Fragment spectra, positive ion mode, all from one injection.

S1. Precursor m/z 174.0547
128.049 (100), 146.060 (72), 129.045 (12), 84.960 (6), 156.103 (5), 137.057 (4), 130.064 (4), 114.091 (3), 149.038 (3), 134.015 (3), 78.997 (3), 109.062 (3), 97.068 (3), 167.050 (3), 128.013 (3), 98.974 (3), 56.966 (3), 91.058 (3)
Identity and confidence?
Losses from the precursor: CO to 146.060, CH2O2 to 128.049. Tentative formulas, best first: C10H8NO2+ 0.90. The first would be C10H7NO2 as [M+H]+. Assuming C10H8NO2+: peaks explained: 146.060 C9H8NO+, 128.049 C9H6N+. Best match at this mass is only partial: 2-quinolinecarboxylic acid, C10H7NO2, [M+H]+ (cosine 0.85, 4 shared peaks). RT 1.2 min.

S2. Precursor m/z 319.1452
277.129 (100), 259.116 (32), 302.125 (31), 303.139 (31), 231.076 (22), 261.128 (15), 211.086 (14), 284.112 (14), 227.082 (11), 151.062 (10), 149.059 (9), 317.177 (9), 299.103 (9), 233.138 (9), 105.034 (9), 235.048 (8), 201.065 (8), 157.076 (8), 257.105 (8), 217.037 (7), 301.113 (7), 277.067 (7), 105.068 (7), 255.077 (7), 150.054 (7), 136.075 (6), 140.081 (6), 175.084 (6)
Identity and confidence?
Reads as metal adduct ion. (p = 0.59). RT 1.7 min.

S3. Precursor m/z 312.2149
149.059 (100, C9H9O2+), 105.033 (38, C7H5O+), 253.141 (18, C14H21O4+), 312.216 (9, C17H30NO4+ (precursor)), 191.109 (9), 149.095 (7, C10H13O+), 165.090 (6, C10H13O2+), 261.028 (6), 158.099 (5), 135.080 (5, C9H11O+), 146.027 (5), 144.078 (5), 294.915 (4), 98.984 (4), 147.080 (4, C10H11O+), 150.058 (4), 259.096 (4), 276.096 (4), 150.091 (4), 310.195 (4), 173.096 (3), 241.082 (3), 181.046 (3), 310.145 (3), 84.962 (3), 217.039 (3), 121.067 (3), 163.107 (3)
Best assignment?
Best ion formula, uncertain: C17H30NO4+. (p = 0.73). RT 1.8 min.

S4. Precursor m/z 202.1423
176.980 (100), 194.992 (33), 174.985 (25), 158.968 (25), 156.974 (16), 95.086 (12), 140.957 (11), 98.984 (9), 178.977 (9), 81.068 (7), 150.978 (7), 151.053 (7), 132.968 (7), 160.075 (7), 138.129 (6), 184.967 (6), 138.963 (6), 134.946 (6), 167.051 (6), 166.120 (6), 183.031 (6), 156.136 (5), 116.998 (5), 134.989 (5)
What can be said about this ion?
Best ion formula, uncertain: C10H20NO3+. This spectrum alone may not be enough to confirm it. Some main peaks are unassigned, so the spectrum may be mixed. RT 1.9 min.

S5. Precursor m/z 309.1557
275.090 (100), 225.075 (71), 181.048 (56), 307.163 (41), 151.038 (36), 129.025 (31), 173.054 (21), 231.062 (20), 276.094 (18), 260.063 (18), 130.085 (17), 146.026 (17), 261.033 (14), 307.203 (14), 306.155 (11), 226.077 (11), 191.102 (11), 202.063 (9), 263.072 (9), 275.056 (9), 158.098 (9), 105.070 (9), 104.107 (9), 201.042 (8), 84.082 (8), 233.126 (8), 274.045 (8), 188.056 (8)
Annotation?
Fragments with one fitting formula: 104.107 C5H14NO+, 84.082 C5H10N+. RT 1.9 min.

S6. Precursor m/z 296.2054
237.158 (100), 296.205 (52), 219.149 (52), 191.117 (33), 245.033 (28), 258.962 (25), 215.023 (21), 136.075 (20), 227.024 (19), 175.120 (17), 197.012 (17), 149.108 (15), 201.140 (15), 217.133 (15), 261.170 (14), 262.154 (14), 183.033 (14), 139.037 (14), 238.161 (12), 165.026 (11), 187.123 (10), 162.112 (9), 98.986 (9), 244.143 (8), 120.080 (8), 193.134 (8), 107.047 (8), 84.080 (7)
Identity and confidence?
Losses from the precursor: H2O + NH3 to 261.170. Fragments with one fitting formula: 84.080 C5H10N+. RT 1.5 min.

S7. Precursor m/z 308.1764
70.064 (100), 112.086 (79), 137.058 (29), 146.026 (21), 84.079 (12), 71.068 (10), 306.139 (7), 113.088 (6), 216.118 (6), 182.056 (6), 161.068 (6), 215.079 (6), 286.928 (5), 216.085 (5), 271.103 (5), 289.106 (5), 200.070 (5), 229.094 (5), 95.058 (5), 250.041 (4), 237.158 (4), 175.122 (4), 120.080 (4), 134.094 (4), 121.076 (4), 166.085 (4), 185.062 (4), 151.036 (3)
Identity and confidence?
Fragments with one fitting formula: 84.079 C5H10N+, 70.064 C4H8N+. Possible markers: 70.064 (proline immonium). Tentative formulas, best first: C16H26N3OS+ 0.09. RT 2.2 min.

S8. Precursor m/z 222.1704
163.123 (100, C10H15N2+), 121.075 (13, C7H9N2+), 122.083 (12), 139.086 (10), 174.984 (7), 146.097 (5), 164.122 (4), 91.052 (3), 176.983 (3), 170.963 (3), 131.074 (3), 134.098 (3), 105.032 (3), 135.092 (3), 123.086 (2), 120.081 (2), 156.974 (2), 165.053 (2), 80.049 (2), 137.057 (2), 160.097 (2), 222.173 (2, C11H20N5+ (precursor)), 108.082 (2), 204.135 (2), 180.100 (2), 129.068 (2), 107.049 (2), 130.061 (2)
Best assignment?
Best ion formula, uncertain: C11H20N5+. (p = 0.53). RT 1.8 min.

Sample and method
Source: Homo sapiens
Acquired on: impact
Preparation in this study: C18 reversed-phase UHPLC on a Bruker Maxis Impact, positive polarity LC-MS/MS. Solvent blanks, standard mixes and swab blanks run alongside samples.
Method: C18 RP-UHPLC, positive mode, Bruker Maxis Impact
Material: Urine
Project: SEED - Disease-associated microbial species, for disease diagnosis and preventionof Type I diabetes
